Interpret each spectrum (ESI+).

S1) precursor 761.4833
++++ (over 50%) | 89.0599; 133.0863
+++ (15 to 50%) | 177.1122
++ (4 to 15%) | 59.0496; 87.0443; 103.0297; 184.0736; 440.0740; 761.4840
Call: Likely formula C42H66N4O7 ([M+Na]+, ion C42H66N4NaO7+). This ion alone may not settle the call. Retention time: 7.5 min.
Fragment ions: 59.0496: C3H7O+; 87.0443: C4H7O2+; 184.0736: C10H11NNaO+; 761.4840: precursor

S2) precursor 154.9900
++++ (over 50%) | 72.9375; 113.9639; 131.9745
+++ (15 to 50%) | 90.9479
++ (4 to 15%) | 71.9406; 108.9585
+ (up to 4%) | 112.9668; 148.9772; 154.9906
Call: Likely inorganic or metal-containing ion. Retention time: 7.5 min.

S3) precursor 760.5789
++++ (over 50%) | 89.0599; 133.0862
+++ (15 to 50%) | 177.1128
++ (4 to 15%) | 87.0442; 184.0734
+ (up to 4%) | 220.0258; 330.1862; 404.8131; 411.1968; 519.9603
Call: [M+NH4]+ of C38H78O13; a weak lead is CCCCCCCCCCCCCCOCCOCCOCCOCCOCCOCCOCCOCCOCCOCCOCCOCCO or something close to it. Class: Organooxygen compounds. Retention time: 7.5 min.
Possible structures for C38H78O13 [M+NH4]+ (probability): CCCCCCCCCCCCCCOCCOCCOCCOCCOCCOCCOCCOCCOCCOCCOCCOCCO 0.65; none of these 0.35
Fragment ions: 87.0442: C4H7O2+; 89.0599: C4H9O2+; 133.0862: C6H13O3+; 177.1128: C8H17O4+; 184.0734: C9H12O4+•

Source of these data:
Species: Mus musculus
MS platform: Q Exactive
Preparation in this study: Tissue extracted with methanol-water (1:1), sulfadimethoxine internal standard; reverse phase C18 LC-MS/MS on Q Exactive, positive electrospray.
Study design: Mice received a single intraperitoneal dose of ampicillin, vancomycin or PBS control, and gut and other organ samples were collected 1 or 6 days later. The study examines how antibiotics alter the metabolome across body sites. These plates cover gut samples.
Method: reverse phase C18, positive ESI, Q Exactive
Extract: methanol-water (1:1)
Dataset: ABX 3D Mouse Plates 1-16
MassIVE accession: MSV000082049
